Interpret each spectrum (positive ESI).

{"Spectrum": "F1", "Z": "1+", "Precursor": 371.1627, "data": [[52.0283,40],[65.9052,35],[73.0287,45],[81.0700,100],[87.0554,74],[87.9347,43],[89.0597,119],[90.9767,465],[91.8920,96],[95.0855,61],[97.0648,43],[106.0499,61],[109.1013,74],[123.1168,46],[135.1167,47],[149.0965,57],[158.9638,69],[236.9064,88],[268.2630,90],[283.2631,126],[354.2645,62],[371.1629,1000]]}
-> Likely metal adduct ion. This scan alone may not settle the call. It comes off at 344 s.

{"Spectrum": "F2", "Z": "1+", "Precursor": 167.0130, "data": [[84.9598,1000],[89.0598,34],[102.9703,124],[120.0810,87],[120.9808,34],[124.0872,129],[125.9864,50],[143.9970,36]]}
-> Likely inorganic or metal-containing ion. It comes off at 345 s.

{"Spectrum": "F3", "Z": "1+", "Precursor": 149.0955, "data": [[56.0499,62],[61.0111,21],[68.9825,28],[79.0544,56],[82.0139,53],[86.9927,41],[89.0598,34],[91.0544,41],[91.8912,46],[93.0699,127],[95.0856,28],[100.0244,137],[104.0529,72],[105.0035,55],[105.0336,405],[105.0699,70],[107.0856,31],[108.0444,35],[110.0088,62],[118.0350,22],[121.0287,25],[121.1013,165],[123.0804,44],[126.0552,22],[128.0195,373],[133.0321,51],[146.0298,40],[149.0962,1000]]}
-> Best ion formula, uncertain: C10H13O+. May be an in-source fragment. It comes off at 346 s.

{"Spectrum": "F4", "Z": "1+", "Precursor": 443.3134, "data": [[69.0702,26],[81.0700,53,"C6H9+"],[95.0856,37,"C7H11+"],[107.0856,28],[109.1014,42,"C8H13+"],[121.1012,28],[149.0963,827,"C10H13O+"],[150.0996,25],[151.0755,69,"C9H11O2+"],[165.0912,187,"C10H13O2+"],[189.1275,58,"C13H17O+"],[205.1224,42,"C13H17O2+"],[425.3026,34,"C26H42NaO3+"],[443.3133,1000,"C26H44NaO4+ precursor"]]}
-> Best ion formula, uncertain: C26H44NaO4+. It comes off at 347 s.
Candidates for C26H44O4 [M+Na]+, with the chance of each: CC(CCO)CCCC(C)(C)C1=CC(=O)C(C(C)(C)CCCC(C)CCO)=CC1=O: 11% | other: 89%

{"Spectrum": "F5", "Z": "1+", "Precursor": 503.3341, "data": [[57.0705,227,"C4H9+"],[67.0547,156,"C5H7+"],[69.0703,191,"C5H9+"],[71.0860,196,"C5H11+"],[81.0702,197,"C6H9+"],[83.0859,251,"C6H11+"],[85.1015,114,"C6H13+"],[89.0597,443],[95.0857,178,"C7H11+"],[97.1013,145,"C7H13+"],[107.0857,87,"C8H11+"],[109.1012,110,"C8H13+"],[111.0807,88,"C7H11O+"],[111.1169,84,"C8H15+"],[121.1014,125,"C9H13+"],[125.0965,109,"C8H13O+"],[133.0864,266],[163.1485,100,"C12H19+"],[165.0913,116,"C10H13O2+"],[189.1124,133,"C9H17O4+"],[261.1466,129,"C14H22NaO3+"],[263.2382,95,"C18H31O+"],[281.2485,108,"C18H33O2+"],[284.6982,81],[299.2583,89,"C18H35O3+"],[407.3366,315],[408.3406,83],[503.3346,1000,"C28H48NaO6+ precursor"]]}
-> Best ion formula, uncertain: C28H48NaO6+. This scan alone may not settle the call. It comes off at 347 s.

{"Spectrum": "F6", "Z": "1+", "Precursor": 457.2934, "data": [[57.0704,38],[67.0546,31],[69.0702,58,"C5H9+"],[81.0700,93,"C6H9+"],[93.0700,38],[95.0856,100,"C7H11+"],[97.1013,34],[107.0855,63,"C8H11+"],[109.1012,85,"C8H13+"],[119.0857,34],[121.1014,56,"C9H13+"],[123.1171,49,"C9H15+"],[133.1016,57,"C10H13+"],[135.1169,44,"C10H15+"],[137.0963,42,"C9H13O+"],[149.0963,610,"C10H13O+"],[149.1327,35],[151.0755,36],[163.1119,36],[165.0912,1000,"C10H13O2+"],[166.0943,74],[175.1119,37],[179.0705,63,"C10H11O3+"],[189.1275,113,"C13H17O+"],[205.1225,52,"C13H17O2+"],[349.1751,166],[457.2916,153,"C26H42NaO5+ precursor"]]}
-> Best ion formula, uncertain: C26H42NaO5+. This scan alone may not settle the call. It comes off at 347 s.

{"Spectrum": "F7", "Z": "1+", "Precursor": 360.1807, "data": [[105.0336,358,"C7H5O+"],[129.0184,120,"C5H5O4+"],[163.0754,1000,"C10H11O2+"],[164.0788,104],[185.0812,54,"C9H13O4+"]]}
-> Tentatively Di(propylene glycol) dibenzoate, CC(COCC(C)OC(=O)c1ccccc1)OC(=O)c1ccccc1 (C20H22O5, [M+NH4]+). Class: Benzene and substituted derivatives. It comes off at 347 s.
Candidates for C20H22O5 [M+NH4]+, with the chance of each: Di(propylene glycol) dibenzoate, CC(COCC(C)OC(=O)c1ccccc1)OC(=O)c1ccccc1: 62% | 2-(2-benzoyloxypropoxy)propyl benzoate, CC(COC(=O)c1ccccc1)OCC(C)OC(=O)c1ccccc1: 14% | 2-(1-benzoyloxypropan-2-yloxy)propyl benzoate, CC(COC(=O)c1ccccc1)OC(C)COC(=O)c1ccccc1: 6% | 3-(3-benzoyloxypropoxy)propyl benzoate, O=C(OCCCOCCCOC(=O)c1ccccc1)c1ccccc1: 4% | other: 14%

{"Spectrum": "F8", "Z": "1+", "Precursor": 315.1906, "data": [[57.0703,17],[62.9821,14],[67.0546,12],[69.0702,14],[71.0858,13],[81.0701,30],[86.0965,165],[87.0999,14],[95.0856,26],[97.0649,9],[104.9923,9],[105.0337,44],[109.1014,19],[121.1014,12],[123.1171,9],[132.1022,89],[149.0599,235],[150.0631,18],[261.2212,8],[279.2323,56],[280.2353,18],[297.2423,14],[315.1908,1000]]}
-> Small ions: 132.1022 C6H14NO2+, 121.1014 C9H13+, 109.1014 C8H13+, 95.0856 C7H11+, 86.0965 C5H12N+, 81.0701 C6H9+, 71.0858 C5H11+, 69.0702 C5H9+, 67.0546 C5H7+, 57.0703 C4H9+. Commonly read as 86.0965 (leucine or isoleucine immonium), though other structures fit. Ranked ion formulas (unconfirmed): C15H27N2O5+ (73% of fragment height). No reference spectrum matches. It comes off at 348 s.

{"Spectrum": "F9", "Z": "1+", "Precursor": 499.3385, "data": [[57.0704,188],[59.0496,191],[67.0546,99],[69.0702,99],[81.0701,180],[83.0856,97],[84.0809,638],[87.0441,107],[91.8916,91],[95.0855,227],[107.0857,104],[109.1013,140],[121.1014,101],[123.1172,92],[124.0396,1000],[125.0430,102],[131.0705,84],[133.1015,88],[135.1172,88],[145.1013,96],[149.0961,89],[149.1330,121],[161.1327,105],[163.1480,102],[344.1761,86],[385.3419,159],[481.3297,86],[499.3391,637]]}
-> Small ions: 163.1480 C12H19+, 161.1327 C12H17+, 149.1330 C11H17+, 149.0961 C10H13O+, 145.1013 C11H13+, 135.1172 C10H15+, 133.1015 C10H13+, 131.0705 C6H11O3+, 124.0396 C6H6NO2+, 123.1172 C9H15+, 121.1014 C9H13+, 109.1013 C8H13+, 107.0857 C8H11+, 95.0855 C7H11+, 87.0441 C4H7O2+, 84.0809 C5H10N+, 83.0856 C6H11+, 81.0701 C6H9+, 69.0702 C5H9+, 67.0546 C5H7+, 59.0496 C3H7O+, 57.0704 C4H9+. Commonly read as 84.0809 (lysine or pipecolate immonium), though other structures fit. No confident formula. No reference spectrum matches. It comes off at 348 s.

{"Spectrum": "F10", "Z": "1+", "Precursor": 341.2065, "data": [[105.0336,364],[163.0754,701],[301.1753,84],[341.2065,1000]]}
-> Ranked ion formulas (unconfirmed): C17H29N2O5+ (81% of fragment height). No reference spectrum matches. It comes off at 349 s.

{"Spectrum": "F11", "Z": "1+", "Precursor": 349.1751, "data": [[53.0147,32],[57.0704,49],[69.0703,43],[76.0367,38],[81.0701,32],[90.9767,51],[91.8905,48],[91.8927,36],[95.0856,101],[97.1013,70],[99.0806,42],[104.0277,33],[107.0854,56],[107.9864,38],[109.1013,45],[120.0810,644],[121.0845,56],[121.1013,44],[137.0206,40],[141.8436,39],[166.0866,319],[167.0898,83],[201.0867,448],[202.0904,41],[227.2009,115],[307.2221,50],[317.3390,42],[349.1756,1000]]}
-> Small ions: 121.1013 C9H13+, 120.0810 C8H10N+, 109.1013 C8H13+, 107.0854 C8H11+, 99.0806 C6H11O+, 97.1013 C7H13+, 95.0856 C7H11+, 69.0703 C5H9+, 57.0704 C4H9+. Commonly read as 120.0810 (phenylalanine immonium), though other structures fit. No confident formula. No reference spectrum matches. It comes off at 349 s.

{"Spectrum": "F12", "Z": "1+", "Precursor": 447.3831, "data": [[57.0704,107,"C4H9+"],[71.0859,110,"C5H11+"],[85.1013,64,"C6H13+"],[89.0598,195],[133.0862,117],[149.0963,1000,"C10H13O+"],[150.0997,117],[151.0755,34],[177.1124,37],[189.1276,46,"C13H17O+"]]}
-> Best ion formula, uncertain: C29H51O3+. It comes off at 350 s.
Candidates for C29H50O3 [M+H]+, with the chance of each: Cc1c(C)c2c(c(C)c1O)CCC(C)(CCCC(C)CCCC(C)CCCC(C)(C)O)O2: 7% | Cc1c(C)c2c(c(C)c1O)CCC(C)(CCCC(C)CCCC(C)CCC(O)C(C)C)O2: 6% | Tocopherylquinone, CC1=C(C)C(=O)C(CCC(C)(O)CCCC(C)CCCC(C)CCCC(C)C)=C(C)C1=O: 5% | 13-hydroxy-alpha-tocopherol, Cc1c(C)c2c(c(C)c1O)CCC(C)(CCCC(C)CCCC(C)CCCC(C)CO)O2: 5% | other: 77%

{"Spectrum": "F13", "Z": "1+", "Precursor": 600.4681, "data": [[57.0704,32],[71.0859,35],[87.0442,63,"C4H7O2+"],[89.0598,1000,"C4H9O2+"],[90.0630,41],[133.0862,567,"C6H13O3+"],[177.1125,132,"C8H17O4+"],[415.2541,83,"C18H39O10+"]]}
-> [M+NH4]+ of C30H62O10; probably Polidocanol, CCCCCCCCCCCCOCCOCCOCCOCCOCCOCCOCCOCCOCCO or a near isomer. It comes off at 354 s.
Candidates for C30H62O10 [M+NH4]+, with the chance of each: Polidocanol, CCCCCCCCCCCCOCCOCCOCCOCCOCCOCCOCCOCCOCCO: 86% | other: 14%

{"Spectrum": "F14", "Z": "1+", "Precursor": 556.4419, "data": [[87.0442,50,"C4H7O2+"],[89.0598,1000,"C4H9O2+"],[90.0631,54],[133.0863,570,"C6H13O3+"],[134.0896,35],[177.1124,140,"C8H17O4+"],[371.2277,146,"C16H35O9+"]]}
-> [M+NH4]+ of C28H58O9; probably Octaethylene glycol monododecyl ether, CCCCCCCCCCCCOCCOCCOCCOCCOCCOCCOCCOCCO or a near isomer. It comes off at 355 s.
Candidates for C28H58O9 [M+NH4]+, with the chance of each: Octaethylene glycol monododecyl ether, CCCCCCCCCCCCOCCOCCOCCOCCOCCOCCOCCOCCO: 74% | other: 26%

{"Spectrum": "F15", "Z": "1+", "Precursor": 279.2319, "data": [[55.0184,90,"C3H3O+"],[57.0704,302,"C4H9+"],[67.0546,265,"C5H7+"],[69.0702,358,"C5H9+"],[79.0545,82,"C6H7+"],[81.0701,499,"C6H9+"],[83.0856,205,"C6H11+"],[91.8908,99],[93.0700,226,"C7H9+"],[95.0856,396,"C7H11+"],[107.0856,127,"C8H11+"],[109.1014,255,"C8H13+"],[121.1014,293,"C9H13+"],[123.1170,163,"C9H15+"],[133.1015,118,"C10H13+"],[135.1172,212,"C10H15+"],[137.1328,133,"C10H17+"],[149.0236,1000],[149.1324,128,"C11H17+"],[150.0267,98],[153.1276,319,"C10H17O+"],[173.1332,89],[219.1749,107,"C15H23O+"],[225.1022,148],[238.2531,83],[244.2143,93],[261.2218,176,"C18H29O+"],[279.2324,162,"C18H31O2+ precursor"]]}
-> Ion formula C18H31O2+; adduct and structure open. It comes off at 355 s.

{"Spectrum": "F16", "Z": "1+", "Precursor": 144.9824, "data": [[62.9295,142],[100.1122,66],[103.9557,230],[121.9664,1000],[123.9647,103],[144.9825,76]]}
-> Likely inorganic or metal-containing ion. It comes off at 356 s.

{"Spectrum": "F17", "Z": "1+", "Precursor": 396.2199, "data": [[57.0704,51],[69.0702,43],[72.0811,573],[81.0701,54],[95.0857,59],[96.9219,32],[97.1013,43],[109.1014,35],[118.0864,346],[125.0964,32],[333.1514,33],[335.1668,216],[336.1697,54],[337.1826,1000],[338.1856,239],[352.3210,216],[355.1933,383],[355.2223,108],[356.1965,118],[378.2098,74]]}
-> Small ions: 118.0864 C5H12NO2+, 95.0857 C7H11+, 81.0701 C6H9+, 72.0811 C4H10N+, 57.0704 C4H9+. Ranked ion formulas (unconfirmed): C21H34NO4S+ (66% of fragment height). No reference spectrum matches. It comes off at 358 s.

{"Spectrum": "F18", "Z": "1+", "Precursor": 468.3896, "data": [[57.0704,64,"C4H9+"],[71.0859,53,"C5H11+"],[85.1013,30],[87.0442,33],[89.0598,1000],[90.0632,33],[133.0863,579],[177.1125,156],[195.1232,41,"C8H19O5+"],[283.1753,400,"C12H27O7+"],[284.1787,56]]}
-> Ion C24H54NO7+, likely [M+NH4]+ of C24H50O7; structure open. It comes off at 359 s.
Candidates for C24H50O7 [M+NH4]+, with the chance of each: Hexaethylene glycol monododecyl ether, CCCCCCCCCCCCOCCOCCOCCOCCOCCOCCO: 38% | CCCCCCCCCCC(C)OCCOCCOCCOCCOCCOCCO (in silico): 5% | other: 57%

{"Spectrum": "F19", "Z": "1+", "Precursor": 424.3634, "data": [[57.0704,46,"C4H9+"],[71.0858,48,"C5H11+"],[89.0598,1000],[90.0631,34],[133.0862,609],[149.0963,65,"C10H13O+"],[151.0966,46,"C6H15O4+"],[165.0912,31],[177.1124,88],[195.1232,44,"C8H19O5+"],[239.1491,586,"C10H23O6+"],[240.1525,64]]}
-> [M+NH4]+ of C22H46O6; probably Laureth-5, CCCCCCCCCCCCOCCOCCOCCOCCOCCO or a near isomer. It comes off at 359 s.
Candidates for C22H46O6 [M+NH4]+, with the chance of each: Laureth-5, CCCCCCCCCCCCOCCOCCOCCOCCOCCO: 49% | CCCCCCCCCCC(C)OCCOCCOCCOCCOCCO: 17% | CCCCCCCCCC(CC)OCCOCCOCCOCCOCCO: 9% | CCCCCCCC(CCCC)OCCOCCOCCOCCOCCO: 4% | other: 21%

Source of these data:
Organism or sample type: Homo sapiens
MS platform: Q Exactive
Study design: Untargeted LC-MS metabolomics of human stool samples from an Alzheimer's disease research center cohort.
Material: stool
Dataset: U19 Stanford ADRC Samples
MassIVE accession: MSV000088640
